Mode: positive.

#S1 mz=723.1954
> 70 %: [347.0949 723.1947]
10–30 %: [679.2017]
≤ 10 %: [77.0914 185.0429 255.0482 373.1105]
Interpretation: Ranked ion formulas (unconfirmed): C27H40NaO21+ (score 0.67, explains 71%). If right, neutral C27H40O21, [M+Na]+. Under C27H40NaO21+: peaks explained: 373.1105 C14H22NaO10+, 347.0949 C12H20NaO10+, 255.0482 C9H12NaO7+, 185.0429 C6H10NaO5+. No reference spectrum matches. Eluted at 4.6 min.

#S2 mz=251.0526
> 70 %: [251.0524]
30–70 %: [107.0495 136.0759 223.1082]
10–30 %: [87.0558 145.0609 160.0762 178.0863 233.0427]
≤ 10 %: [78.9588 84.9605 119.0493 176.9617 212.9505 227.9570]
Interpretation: Tentative composition C10H12NaO6+. Another ion of the same compound would help confirm this. Eluted at 4.7 min.

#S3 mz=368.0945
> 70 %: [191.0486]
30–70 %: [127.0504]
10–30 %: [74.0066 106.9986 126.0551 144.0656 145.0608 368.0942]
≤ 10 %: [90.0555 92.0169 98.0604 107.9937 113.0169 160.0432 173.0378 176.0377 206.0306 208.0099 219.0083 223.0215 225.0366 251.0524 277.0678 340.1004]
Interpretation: By mass alone: 145.0608 C5H9N2O3+, 144.0656 C6H10NO3+, 127.0504 C5H7N2O2+, 126.0551 C6H8NO2+, 90.0555 C3H8NO2+. Ranked ion formulas (unconfirmed): C12H22N3O6S2+ (score 0.13, explains 100%). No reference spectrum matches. Eluted at 4.7 min.

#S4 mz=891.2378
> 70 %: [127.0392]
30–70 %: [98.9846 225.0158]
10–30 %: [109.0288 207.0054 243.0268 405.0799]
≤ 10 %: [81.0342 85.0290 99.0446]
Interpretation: Tentative composition C30H52O28P+. Class: Organooxygen compounds. Estimated probability 0.84. Eluted at 4.8 min.
Peak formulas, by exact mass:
  81.0342 C5H5O+
  85.0290 C4H5O2+
  98.9846 H4O4P+
  99.0446 C5H7O2+
  109.0288 C6H5O2+
  127.0392 C6H7O3+
  207.0054 C6H8O6P+
  225.0158 C6H10O7P+
  243.0268 C6H12O8P+
  405.0799 C12H22O13P+

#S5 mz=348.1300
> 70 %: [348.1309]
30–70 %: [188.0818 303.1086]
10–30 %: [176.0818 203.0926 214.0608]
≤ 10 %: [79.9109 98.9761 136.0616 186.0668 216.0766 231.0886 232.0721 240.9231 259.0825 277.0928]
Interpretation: Tentative composition C15H18N5O5+. Estimated probability 0.64. Eluted at 4.8 min.
Peak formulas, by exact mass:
  176.0818 C9H10N3O+
  186.0668 C10H8N3O+
  188.0818 C10H10N3O+
  214.0608 C11H8N3O2+
  216.0766 C11H10N3O2+
  231.0886 C11H11N4O2+
  232.0721 C11H10N3O3+
  259.0825 C12H11N4O3+
  348.1309 C15H18N5O5+ (precursor)

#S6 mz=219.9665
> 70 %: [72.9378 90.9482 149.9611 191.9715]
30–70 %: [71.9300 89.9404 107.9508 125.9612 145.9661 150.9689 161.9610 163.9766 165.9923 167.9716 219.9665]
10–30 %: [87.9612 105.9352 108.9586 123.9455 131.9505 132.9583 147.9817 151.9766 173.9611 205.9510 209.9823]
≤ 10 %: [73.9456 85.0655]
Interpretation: Reads as inorganic or metal-containing ion. Estimated probability 0.80. Eluted at 4.9 min.

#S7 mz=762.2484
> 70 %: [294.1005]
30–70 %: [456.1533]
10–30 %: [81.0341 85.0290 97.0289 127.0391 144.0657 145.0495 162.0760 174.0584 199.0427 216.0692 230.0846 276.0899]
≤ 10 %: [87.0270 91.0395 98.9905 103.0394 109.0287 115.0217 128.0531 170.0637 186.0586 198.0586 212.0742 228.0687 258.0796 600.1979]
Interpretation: By mass alone: 144.0657 C6H10NO3+, 127.0391 C6H7O3+, 109.0287 C6H5O2+, 103.0394 C4H7O3+, 97.0289 C5H5O2+, 91.0395 C3H7O3+, 85.0290 C4H5O2+, 81.0341 C5H5O+. No formula scored well. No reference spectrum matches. Eluted at 5.0 min.

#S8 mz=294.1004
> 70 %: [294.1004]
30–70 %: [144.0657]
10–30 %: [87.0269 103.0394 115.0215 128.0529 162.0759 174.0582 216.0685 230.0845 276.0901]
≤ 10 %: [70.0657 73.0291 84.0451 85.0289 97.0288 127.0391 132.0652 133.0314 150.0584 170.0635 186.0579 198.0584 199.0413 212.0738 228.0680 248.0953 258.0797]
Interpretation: Tentative composition C11H20NO6S+. Estimated probability 0.53. Eluted at 5.0 min.
Peak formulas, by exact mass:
  70.0657 C4H8N+
  73.0291 C3H5O2+
  84.0451 C4H6NO+
  85.0289 C4H5O2+
  87.0269 C4H7S+
  97.0288 C5H5O2+
  103.0394 C4H7O3+
  115.0215 C5H7OS+
  127.0391 C6H7O3+
  128.0529 C6H10NS+
  132.0652 C5H10NO3+
  133.0314 C5H9O2S+
  144.0657 C6H10NO3+
  150.0584 C5H12NO2S+
  162.0759 C6H12NO4+
  170.0635 C8H12NOS+
  174.0582 C7H12NO2S+
  186.0579 C8H12NO2S+
  198.0584 C9H12NO2S+
  212.0738 C10H14NO2S+
  230.0845 C10H16NO3S+
  248.0953 C10H18NO4S+
  258.0797 C11H16NO4S+
  276.0901 C11H18NO5S+
  294.1004 C11H20NO6S+ (precursor)

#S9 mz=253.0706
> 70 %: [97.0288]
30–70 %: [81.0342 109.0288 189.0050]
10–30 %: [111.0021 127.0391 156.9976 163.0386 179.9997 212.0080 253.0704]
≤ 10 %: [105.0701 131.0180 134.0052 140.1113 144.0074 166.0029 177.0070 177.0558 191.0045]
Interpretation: Tentative composition C12H13O6+. Estimated probability 0.74. Eluted at 5.1 min.
Peak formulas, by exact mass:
  81.0342 C5H5O+
  97.0288 C5H5O2+
  105.0701 C8H9+
  109.0288 C6H5O2+
  127.0391 C6H7O3+
  163.0386 C9H7O3+
  177.0558 C10H9O3+
  253.0704 C12H13O6+ (precursor)

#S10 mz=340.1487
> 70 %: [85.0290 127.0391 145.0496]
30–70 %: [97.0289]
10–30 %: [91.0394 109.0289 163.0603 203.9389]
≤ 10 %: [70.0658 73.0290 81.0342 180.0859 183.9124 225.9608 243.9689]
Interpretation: By mass alone: 163.0603 C6H11O5+, 127.0391 C6H7O3+, 109.0289 C6H5O2+, 97.0289 C5H5O2+, 91.0394 C3H7O3+, 85.0290 C4H5O2+, 81.0342 C5H5O+, 73.0290 C3H5O2+, 70.0658 C4H8N+. No formula scored well. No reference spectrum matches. Eluted at 5.1 min.

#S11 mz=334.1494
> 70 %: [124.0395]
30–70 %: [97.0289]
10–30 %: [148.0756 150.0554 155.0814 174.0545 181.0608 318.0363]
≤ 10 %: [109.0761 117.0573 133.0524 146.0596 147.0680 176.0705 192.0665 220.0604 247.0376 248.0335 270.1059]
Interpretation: By mass alone: 124.0395 C6H6NO2+, 97.0289 C5H5O2+. No formula scored well. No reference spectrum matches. Eluted at 5.1 min.

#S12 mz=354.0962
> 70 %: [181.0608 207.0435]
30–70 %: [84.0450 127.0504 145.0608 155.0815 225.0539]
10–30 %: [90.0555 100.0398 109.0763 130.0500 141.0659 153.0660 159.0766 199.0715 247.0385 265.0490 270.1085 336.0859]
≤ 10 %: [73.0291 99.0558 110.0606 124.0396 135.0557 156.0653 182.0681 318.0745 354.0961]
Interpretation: Precursor loses H2O to 336.0859, C5H7NO3 to 225.0539. Ranked ion formulas (unconfirmed): C11H20N3O8S+ (score 0.84, explains 100%). If right, neutral C11H19N3O8S, [M+H]+. Under C11H20N3O8S+: main product ions: 336.0859 C11H18N3O7S+, 270.1085 C11H16N3O5+, 265.0490 C8H13N2O6S+, 247.0385 C8H11N2O5S+, 225.0539 C6H13N2O5S+, 207.0435 C6H11N2O4S+, 199.0715 C8H11N2O4+, 181.0608 C8H9N2O3+, 159.0766 C6H11N2O3+, 156.0653 C7H10NO3+, 155.0815 C7H11N2O2+, 153.0660 C7H9N2O2+, 145.0608 C5H9N2O3+, 141.0659 C6H9N2O2+, 135.0557 C7H7N2O+, 130.0500 C5H8NO3+, 127.0504 C5H7N2O2+, 124.0396 C6H6NO2+, 109.0763 C6H9N2+, 100.0398 C4H6NO2+, 99.0558 C4H7N2O+, 90.0555 C3H8NO2+, 84.0450 C4H6NO+, 73.0291 C3H5O2+. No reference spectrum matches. Eluted at 5.2 min.

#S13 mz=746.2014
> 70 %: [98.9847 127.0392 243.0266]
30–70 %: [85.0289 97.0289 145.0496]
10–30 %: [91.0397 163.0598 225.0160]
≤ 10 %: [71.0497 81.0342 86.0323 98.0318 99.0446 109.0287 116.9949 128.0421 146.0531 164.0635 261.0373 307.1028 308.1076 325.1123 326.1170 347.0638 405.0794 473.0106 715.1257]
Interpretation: By mass alone: 145.0496 C6H9O4+, 127.0392 C6H7O3+, 109.0287 C6H5O2+, 99.0446 C5H7O2+, 97.0289 C5H5O2+, 91.0397 C3H7O3+, 85.0289 C4H5O2+, 81.0342 C5H5O+. No formula scored well. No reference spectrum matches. Eluted at 5.3 min.

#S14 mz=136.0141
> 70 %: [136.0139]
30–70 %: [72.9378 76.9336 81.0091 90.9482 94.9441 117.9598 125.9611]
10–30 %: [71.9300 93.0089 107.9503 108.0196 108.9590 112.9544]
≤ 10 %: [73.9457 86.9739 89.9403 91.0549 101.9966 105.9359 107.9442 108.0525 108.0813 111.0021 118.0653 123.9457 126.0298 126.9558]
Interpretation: Reads as inorganic or metal-containing ion. Estimated probability 0.80. Eluted at 5.4 min.

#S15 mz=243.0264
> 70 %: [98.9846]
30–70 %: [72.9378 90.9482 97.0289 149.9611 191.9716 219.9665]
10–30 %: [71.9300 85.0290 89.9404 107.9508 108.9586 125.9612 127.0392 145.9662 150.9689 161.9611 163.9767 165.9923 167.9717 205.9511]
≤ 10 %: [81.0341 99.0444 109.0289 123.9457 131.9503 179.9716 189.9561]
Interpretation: Tentative composition C6H12O8P+. Some main peaks are unassigned, so the spectrum may be mixed. Eluted at 5.5 min.

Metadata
Source given for the study: Streptomyces
Acquired on: Q Exactive
Project: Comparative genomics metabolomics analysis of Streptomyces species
